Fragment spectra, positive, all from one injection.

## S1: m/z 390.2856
dominant (>60%): 189.1121 [C9H17O4+]
major (25-60%): 83.0857 [C6H11+] 111.0805 [C7H11O+] 139.0754 [C8H11O2+]
minor (5-25%): 81.0701 [C6H9+] 95.0855 [C7H11+] 97.1011 [C7H13+] 107.0855 [C8H11+] 109.1013 [C8H13+] 125.0960 [C8H13O+] 135.1167 [C10H15+] 139.1119 [C9H15O+] 143.0702 [C7H11O3+] 143.1067 [C8H15O2+] 153.1274 [C10H17O+] 157.0861 [C8H13O3+] 171.1016 [C9H15O3+] 171.1379 [C10H19O2+] 175.0964 [C8H15O4+] 203.1277 [C10H19O4+ (C10H21NO2 lost)] 255.1954 [C15H27O3+ (C5H13NO3 lost)] 359.2436 [C19H35O6+ (CH5N lost)]
trace (<5%): 93.0699 [C7H9+] 97.0649 [C6H9O+] 121.1015 129.0909 [C7H13O2+] 135.0802 153.0909
-> Likely formula C20H36O6 ([M+NH4]+, ion C20H40NO6+). Estimated probability 0.89. Eluted at 646 s.

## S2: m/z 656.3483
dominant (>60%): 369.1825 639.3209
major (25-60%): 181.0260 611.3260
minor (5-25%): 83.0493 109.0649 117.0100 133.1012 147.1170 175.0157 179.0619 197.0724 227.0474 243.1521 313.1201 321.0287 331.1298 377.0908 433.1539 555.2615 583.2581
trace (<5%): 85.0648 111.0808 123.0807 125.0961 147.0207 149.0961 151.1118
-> Losses from the precursor: NH3 to 639.3209, CH3NO to 611.3260. Fragments with one fitting formula: 147.1170 C11H15+, 109.0649 C7H9O+, 83.0493 C5H7O+. Eluted at 652 s.

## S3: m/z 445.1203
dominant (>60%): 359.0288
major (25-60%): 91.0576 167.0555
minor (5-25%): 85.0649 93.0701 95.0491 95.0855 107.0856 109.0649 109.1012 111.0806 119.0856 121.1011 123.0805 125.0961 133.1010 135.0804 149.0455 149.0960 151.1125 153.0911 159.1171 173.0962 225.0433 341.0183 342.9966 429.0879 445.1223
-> Tentative composition C20H26KN2O5S+. Eluted at 655 s.

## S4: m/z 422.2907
dominant (>60%): 127.1118 [C8H15O+] 149.0236 [C8H5O3+]
major (25-60%): 109.1013 [C8H13+] 121.1013 149.0963 390.3000
minor (5-25%): 81.0702 [C6H9+] 83.0857 [C6H11+] 85.1013 [C6H13+] 87.0442 [C4H7O2+] 89.0598 93.0701 [C7H9+] 95.0855 [C7H11+] 99.0806 [C6H11O+] 107.0856 [C8H11+] 108.0807 111.0804 [C7H11O+] 113.0966 [C7H13O+] 117.0547 [C5H9O3+] 123.0806 125.0960 [C8H13O+] 133.0858 133.1012 145.1226 [C8H17O2+] 151.1121 [C10H15O+] 173.1325 [C13H17+] 195.1228 [C8H19O5+] 255.2327 [C16H31O2+ (C8H9NO3 lost)]
-> Tentative composition C24H40NO5+. This scan alone may not settle the call. Estimated probability 0.88. Eluted at 663 s.

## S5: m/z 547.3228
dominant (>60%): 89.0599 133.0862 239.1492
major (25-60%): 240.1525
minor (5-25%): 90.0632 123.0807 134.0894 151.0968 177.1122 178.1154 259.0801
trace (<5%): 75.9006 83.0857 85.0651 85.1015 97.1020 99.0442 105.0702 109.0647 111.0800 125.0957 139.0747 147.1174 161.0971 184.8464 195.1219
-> Fragments with one fitting formula: 151.0968 C6H15O4+, 89.0599 C4H9O2+. Possible markers: 89.0599 (polyethylene glycol unit). Eluted at 674 s.

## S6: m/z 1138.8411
dominant (>60%): 117.0911 [C6H13O2+]
major (25-60%): 115.0754 [C6H11O2+] 175.1333 [C9H19O3+]
minor (5-25%): 87.0443 [C4H7O2+] 97.0651 [C6H9O+] 99.0804 [C6H11O+] 104.8702 104.9907 129.0728 157.1223 [C9H17O2+] 233.1755 [C12H25O4+] 286.2612 412.7642 548.9742 629.9161 758.2045
-> Tentatively CC(O)COC(C)COC(C)COC(C)COC(C)COC(C)COC(C)COC(C)COC(C)COC(C)COC(C)COC(C)COC(C)COC(C)COC(C)COC(C)COC(C)COC(C)COC(C)CO (C57H116O20, [M+NH4]+). Estimated probability 0.59. Eluted at 676 s.
Candidates for C57H116O20 [M+NH4]+, with the chance of each: 0.59 CC(O)COC(C)COC(C)COC(C)COC(C)COC(C)COC(C)COC(C)COC(C)COC(C)COC(C)COC(C)COC(C)COC(C)COC(C)COC(C)COC(C)COC(C)COC(C)CO; 0.41 other

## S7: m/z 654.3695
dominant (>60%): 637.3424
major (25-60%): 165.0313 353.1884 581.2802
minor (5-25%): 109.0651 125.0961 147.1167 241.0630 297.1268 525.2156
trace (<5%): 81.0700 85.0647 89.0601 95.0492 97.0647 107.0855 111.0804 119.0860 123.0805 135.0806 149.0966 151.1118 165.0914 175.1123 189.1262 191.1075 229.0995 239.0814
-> Candidate ion formulas, none certain: C34H58NO7P2+ (100% of fragment height). Losses from the precursor: NH3 to 637.3424. Fragments with one fitting formula: 147.1167 C11H15+, 125.0961 C8H13O+, 109.0651 C7H9O+. Eluted at 679 s.

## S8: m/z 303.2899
dominant (>60%): 89.0599 107.0704 [C4H11O3+ (C14H28 lost)]
major (25-60%): 85.1013 [C6H13+]
minor (5-25%): 107.9642 240.1709
-> Likely formula C18H38O3 ([M+H]+, ion C18H39O3+). Estimated probability 0.90. Eluted at 685 s.
Candidates for C18H38O3 [M+H]+, with the chance of each: 0.44 2-(2-tetradecoxyethoxy)ethanol, CCCCCCCCCCCCCCOCCOCCO; 0.13 2-methoxy-3-tetradecoxypropan-1-ol, CCCCCCCCCCCCCCOCC(CO)OC; 0.12 1-methoxy-3-tetradecoxypropan-2-ol, CCCCCCCCCCCCCCOCC(O)COC; 0.31 other

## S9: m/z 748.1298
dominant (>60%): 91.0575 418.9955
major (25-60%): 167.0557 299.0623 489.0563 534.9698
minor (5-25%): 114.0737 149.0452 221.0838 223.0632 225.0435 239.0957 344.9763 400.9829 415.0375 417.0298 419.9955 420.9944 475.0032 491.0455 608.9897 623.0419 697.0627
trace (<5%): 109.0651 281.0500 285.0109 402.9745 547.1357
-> Likely siloxane background ion. Estimated probability 0.95. Eluted at 696 s.

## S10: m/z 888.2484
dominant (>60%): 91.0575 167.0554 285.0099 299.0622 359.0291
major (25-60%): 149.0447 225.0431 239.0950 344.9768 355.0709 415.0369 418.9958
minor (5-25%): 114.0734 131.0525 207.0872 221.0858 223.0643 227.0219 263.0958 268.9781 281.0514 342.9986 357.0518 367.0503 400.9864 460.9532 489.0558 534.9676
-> Likely siloxane background ion. Estimated probability 0.95. Eluted at 704 s.

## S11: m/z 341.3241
dominant (>60%): 83.0858 [C6H11+] 97.1013 [C7H13+] 111.1169 [C8H15+]
major (25-60%): 85.1014 [C6H13+] 125.1327 [C9H17+]
minor (5-25%): 81.0702 [C6H9+] 95.0858 [C7H11+] 109.1013 [C8H13+] 139.1480 [C10H19+]
trace (<5%): 109.0647 295.0835
-> Likely formula C22H44S ([M+H]+, ion C22H45S+). Estimated probability 0.84. Eluted at 705 s.

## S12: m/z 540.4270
dominant (>60%): 249.1851 [C16H25O2+] 267.1958 [C16H27O3+] 277.1803 [C17H25O3+] 301.0591
major (25-60%): 165.1278 [C11H17O+] 193.1229 [C12H17O2+] 221.1175 [C13H17O3+] 223.0639 225.0428 225.0618 235.1694 [C15H23O2+] 295.1908 [C17H27O4+] 299.0611 300.0625
minor (5-25%): 95.0855 [C7H11+] 109.1012 [C8H13+] 119.0858 [C9H11+] 123.0806 133.1010 147.1169 [C11H15+] 149.0962 161.0965 [C11H13O+] 175.1120 [C12H15O+] 179.1072 [C11H15O2+] 224.0639 226.0446 227.0408 231.1752 [C16H23O+]
-> Tentative composition C31H58NO6+. The call may need more than this one scan. Estimated probability 0.53. Eluted at 709 s.

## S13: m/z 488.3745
dominant (>60%): 439.3203 [C29H43O3+ (CH7NO lost)]
major (25-60%): 83.0858 [C6H11+] 109.1015 [C8H13+] 111.0803 [C7H11O+] 353.2490
minor (5-25%): 81.0702 [C6H9+] 93.0701 [C7H9+] 107.0853 [C8H11+] 109.0648 [C7H9O+] 123.0806 125.0958 [C8H13O+] 133.1010 139.0753 [C8H11O2+] 151.1126 [C10H15O+] 243.1964 [C14H27O3+] 401.0307
-> Tentative composition C30H50NO4+. Estimated probability 0.90. Eluted at 712 s.

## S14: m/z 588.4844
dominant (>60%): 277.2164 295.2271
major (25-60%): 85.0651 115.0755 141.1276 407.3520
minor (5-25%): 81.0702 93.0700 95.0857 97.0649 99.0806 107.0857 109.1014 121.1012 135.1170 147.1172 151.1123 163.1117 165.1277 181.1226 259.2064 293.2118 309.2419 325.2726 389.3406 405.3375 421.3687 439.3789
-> Candidate ion formulas, none certain: C33H66NO7+ (82% of fragment height). Assuming C33H66NO7+: assigned ions: 439.3789 C27H51O4+, 309.2419 C19H33O3+, 295.2271 C18H31O3+, 293.2118 C18H29O3+, 277.2164 C18H29O2+, 259.2064 C18H27O+, 181.1226 C11H17O2+, 165.1277 C11H17O+, 163.1117 C11H15O+, 151.1123 C10H15O+, 147.1172 C11H15+, 141.1276 C9H17O+, 135.1170 C10H15+, 115.0755 C6H11O2+, 109.1014 C8H13+, 107.0857 C8H11+, 99.0806 C6H11O+, 97.0649 C6H9O+, 95.0857 C7H11+, 93.0700 C7H9+, 85.0651 C5H9O+, 81.0702 C6H9+. Eluted at 729 s.

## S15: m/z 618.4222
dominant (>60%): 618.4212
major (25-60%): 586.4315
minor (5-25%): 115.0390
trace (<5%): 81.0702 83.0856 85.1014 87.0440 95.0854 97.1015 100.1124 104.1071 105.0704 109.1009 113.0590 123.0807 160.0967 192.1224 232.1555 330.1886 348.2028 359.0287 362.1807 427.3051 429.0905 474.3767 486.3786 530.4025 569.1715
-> Candidate ion formulas, none certain: C32H60NO10+ (85% of fragment height). Assuming C32H60NO10+: main product ions: 486.3786 C27H52NO6+, 427.3051 C24H43O6+, 362.1807 C16H28NO8+, 192.1224 C8H18NO4+, 115.0390 C5H7O3+, 95.0854 C7H11+, 87.0440 C4H7O2+, 85.1014 C6H13+, 83.0856 C6H11+, 81.0702 C6H9+. Losses from the precursor: C5H8O4 to 486.3786. Eluted at 732 s.

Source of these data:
Source given for the study: environmental samples
MS platform: Q Exactive
Preparation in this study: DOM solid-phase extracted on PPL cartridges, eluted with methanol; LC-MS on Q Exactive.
Study design: Non-targeted metabolomics of dissolved organic matter extracted from seawater of a Patagonian fjord. Samples were taken at several stations and depths.
Material: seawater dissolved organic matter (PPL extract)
Setting: water depth 2 m
Extract: PPL solid-phase extraction, methanol
Project: DOM - Patagonia Fjord
